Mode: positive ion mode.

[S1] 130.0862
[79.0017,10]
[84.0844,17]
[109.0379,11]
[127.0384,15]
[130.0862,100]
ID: Composition C6H12NO2+; not identified further. RT = 4.2 min

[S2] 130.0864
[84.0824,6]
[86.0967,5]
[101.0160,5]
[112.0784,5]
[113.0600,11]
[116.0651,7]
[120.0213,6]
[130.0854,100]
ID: Composition C6H12NO2+; not identified further. RT = 4.2 min

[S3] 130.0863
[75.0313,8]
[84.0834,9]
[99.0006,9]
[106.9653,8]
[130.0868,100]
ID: Likely formula C6H11NO2 ([M+H]+, ion C6H12NO2+). RT = 4.2 min

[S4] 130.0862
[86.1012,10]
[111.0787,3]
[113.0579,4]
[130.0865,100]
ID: Composition C6H12NO2+; not identified further. RT = 4.3 min

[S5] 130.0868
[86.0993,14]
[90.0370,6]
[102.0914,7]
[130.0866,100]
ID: Likely formula C6H11NO2 ([M+H]+, ion C6H12NO2+). RT = 4.3 min

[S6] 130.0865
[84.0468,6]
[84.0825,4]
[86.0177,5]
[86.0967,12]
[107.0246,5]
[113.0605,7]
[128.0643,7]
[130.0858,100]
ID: Likely formula C6H11NO2 ([M+H]+, ion C6H12NO2+). RT = 4.3 min

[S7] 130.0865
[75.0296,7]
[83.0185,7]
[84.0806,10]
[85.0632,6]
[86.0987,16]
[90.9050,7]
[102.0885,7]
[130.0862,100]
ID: Likely formula C6H11NO2 ([M+H]+, ion C6H12NO2+). RT = 4.3 min

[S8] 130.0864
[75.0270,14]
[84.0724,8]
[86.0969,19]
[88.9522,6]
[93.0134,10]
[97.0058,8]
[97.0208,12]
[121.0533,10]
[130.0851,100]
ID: Tentative composition C6H12NO2+. RT = 4.4 min

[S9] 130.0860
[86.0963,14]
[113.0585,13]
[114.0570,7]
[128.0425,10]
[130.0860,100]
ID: Likely formula C6H11NO2 ([M+H]+, ion C6H12NO2+). (p = 0.73). RT = 4.4 min.
Assigned peaks: 86.0963 C5H12N+ loss of CO2 | 113.0585 C6H9O2+ loss of NH3 | 130.0860 precursor

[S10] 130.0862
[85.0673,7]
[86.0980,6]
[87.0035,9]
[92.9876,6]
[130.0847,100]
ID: Likely formula C6H11NO2 ([M+H]+, ion C6H12NO2+). RT = 4.5 min

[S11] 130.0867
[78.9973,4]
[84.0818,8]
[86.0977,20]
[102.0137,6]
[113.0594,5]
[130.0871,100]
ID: Likely formula C6H11NO2 ([M+H]+, ion C6H12NO2+). (p = 0.86). RT = 4.6 min.
Assigned peaks: 84.0818 C5H10N+ loss of CH2O2 | 86.0977 C5H12N+ loss of CO2 | 113.0594 C6H9O2+ loss of NH3 | 130.0871 precursor

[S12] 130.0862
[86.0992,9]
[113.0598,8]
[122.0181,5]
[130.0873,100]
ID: Composition C6H12NO2+; not identified further. RT = 4.6 min

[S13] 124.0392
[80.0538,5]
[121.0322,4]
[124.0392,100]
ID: Composition C6H6NO2+; not identified further. A better scan would help confirm this. RT = 4.6 min

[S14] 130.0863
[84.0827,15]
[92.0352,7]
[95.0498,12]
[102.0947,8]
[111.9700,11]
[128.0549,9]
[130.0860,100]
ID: Tentative composition C6H12NO2+. RT = 4.7 min

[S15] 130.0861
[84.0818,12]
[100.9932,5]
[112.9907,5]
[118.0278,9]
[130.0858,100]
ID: Likely formula C6H11NO2 ([M+H]+, ion C6H12NO2+). RT = 4.7 min

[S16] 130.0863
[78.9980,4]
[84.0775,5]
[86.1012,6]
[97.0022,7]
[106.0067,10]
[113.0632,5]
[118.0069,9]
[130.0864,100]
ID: Tentative composition C6H12NO2+. RT = 4.7 min

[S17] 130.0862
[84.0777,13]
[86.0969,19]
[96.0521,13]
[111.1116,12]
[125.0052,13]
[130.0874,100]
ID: Likely formula C6H11NO2 ([M+H]+, ion C6H12NO2+). RT = 4.8 min

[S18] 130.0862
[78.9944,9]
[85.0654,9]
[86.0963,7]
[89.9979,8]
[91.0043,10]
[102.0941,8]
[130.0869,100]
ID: Tentative composition C6H12NO2+. RT = 4.8 min

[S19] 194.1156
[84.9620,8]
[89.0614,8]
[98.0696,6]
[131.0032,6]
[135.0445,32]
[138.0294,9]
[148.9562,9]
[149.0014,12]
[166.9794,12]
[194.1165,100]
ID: Tentative composition C11H16NO2+. A better scan would help confirm this. RT = 4.8 min

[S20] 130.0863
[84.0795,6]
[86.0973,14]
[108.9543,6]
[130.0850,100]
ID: Likely formula C6H11NO2 ([M+H]+, ion C6H12NO2+). (p = 0.87). RT = 4.8 min.
Assigned peaks: 84.0795 C5H10N+ loss of CH2O2 | 86.0973 C5H12N+ loss of CO2 | 130.0850 precursor

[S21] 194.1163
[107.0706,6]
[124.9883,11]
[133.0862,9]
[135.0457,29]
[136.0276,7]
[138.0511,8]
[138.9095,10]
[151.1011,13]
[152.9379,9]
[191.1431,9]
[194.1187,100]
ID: Composition C11H16NO2+; not identified further. A better scan would help confirm this. RT = 4.8 min

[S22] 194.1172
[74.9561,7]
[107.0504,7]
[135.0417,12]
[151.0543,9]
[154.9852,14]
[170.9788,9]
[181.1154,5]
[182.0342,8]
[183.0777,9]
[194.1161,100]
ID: Composition C11H16NO2+; not identified further. A better scan would help confirm this. RT = 4.8 min

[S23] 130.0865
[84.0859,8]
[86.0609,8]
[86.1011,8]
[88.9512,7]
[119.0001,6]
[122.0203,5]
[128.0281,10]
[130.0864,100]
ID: Tentative composition C6H12NO2+. RT = 4.8 min

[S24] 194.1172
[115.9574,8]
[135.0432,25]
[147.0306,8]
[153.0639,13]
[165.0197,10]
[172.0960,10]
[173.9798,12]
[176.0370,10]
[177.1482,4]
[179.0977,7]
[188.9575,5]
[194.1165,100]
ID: Tentative composition C11H16NO2+. RT = 4.8 min

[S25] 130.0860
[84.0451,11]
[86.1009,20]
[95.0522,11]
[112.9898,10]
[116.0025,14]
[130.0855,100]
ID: Likely formula C6H11NO2 ([M+H]+, ion C6H12NO2+). RT = 4.9 min

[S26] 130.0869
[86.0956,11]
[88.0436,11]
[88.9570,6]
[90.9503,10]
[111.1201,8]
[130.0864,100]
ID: Likely formula C6H11NO2 ([M+H]+, ion C6H12NO2+). RT = 4.9 min

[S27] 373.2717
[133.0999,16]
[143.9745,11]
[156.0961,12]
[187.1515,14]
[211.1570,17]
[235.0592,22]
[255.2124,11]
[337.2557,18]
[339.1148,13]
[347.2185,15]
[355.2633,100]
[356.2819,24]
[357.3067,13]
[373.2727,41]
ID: [M+H-2H2O]+ of C24H40O5; probably cholic acid, CC(CCC(=O)O)C1CCC2C3C(O)CC4CC(O)CCC4(C)C3CC(O)C12C or a near isomer. Likely class: Steroids and steroid derivatives. A better scan would help confirm this. (p = 0.76). RT = 4.9 min.
Assigned peaks: 133.0999 C10H13+ | 255.2124 C19H27+ | 337.2557 C24H33O+ loss of 2 H2O | 355.2633 C24H35O2+ loss of H2O | 373.2727 precursor
Candidates for C24H40O5 [M+H-2H2O]+, with the chance of each: 15% cholic acid, CC(CCC(=O)O)C1CCC2C3C(O)CC4CC(O)CCC4(C)C3CC(O)C12C | 6% CC(CCC(=O)O)C1CCC2C3CCC4(O)CC(O)CCC4(C)C3CC(O)C12C | 4% CC(CCC(=O)O)C1CCC2C3C(O)CC4CCC(O)CC4(C)C3CC(O)C12C | 4% 3a,4b,12a-Trihydroxy-5b-cholanoic acid, CC(CCC(=O)O)C1CCC2C3CCC4C(O)C(O)CCC4(C)C3CC(O)C12C | 71% something else

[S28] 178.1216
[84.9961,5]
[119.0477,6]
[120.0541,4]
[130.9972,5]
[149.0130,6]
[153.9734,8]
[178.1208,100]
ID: Composition C11H16NO+; not identified further. A better scan would help confirm this. RT = 5.0 min

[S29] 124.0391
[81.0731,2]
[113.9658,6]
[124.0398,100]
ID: Composition C6H6NO2+; not identified further. A better scan would help confirm this. RT = 5.0 min

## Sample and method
Instrument: maXis
Sample metadata: run type: blank
Dataset: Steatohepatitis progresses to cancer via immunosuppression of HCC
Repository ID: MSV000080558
